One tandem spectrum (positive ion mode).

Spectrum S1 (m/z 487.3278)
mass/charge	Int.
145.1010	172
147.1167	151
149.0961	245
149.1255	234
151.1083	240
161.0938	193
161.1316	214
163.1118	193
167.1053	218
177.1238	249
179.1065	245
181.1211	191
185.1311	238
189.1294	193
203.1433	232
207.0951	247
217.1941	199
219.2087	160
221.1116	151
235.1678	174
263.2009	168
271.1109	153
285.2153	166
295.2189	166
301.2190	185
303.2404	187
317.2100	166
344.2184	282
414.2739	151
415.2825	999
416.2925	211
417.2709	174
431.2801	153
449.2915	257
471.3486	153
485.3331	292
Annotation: By mass alone: 163.1118 C11H15O+, 149.0961 C10H13O+. Retention 292 s.

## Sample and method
Acquired on: maXis
Preparation in this study: Chemically synthesized acyl ester mixtures; LC-MS/MS on Bruker maXis HD Q-ToF, Kinetex polar C18 column, water/acetonitrile with 0.1% formic acid gradient, positive mode.
Method: LC-MS/MS, maXis Q-ToF, positive mode
Run type: standard
Material: synthetic acyl ester mixture with fatty acid C20:3
Title: Synthetic mixtures of acyl esters
Tags: acyl esters, lipid
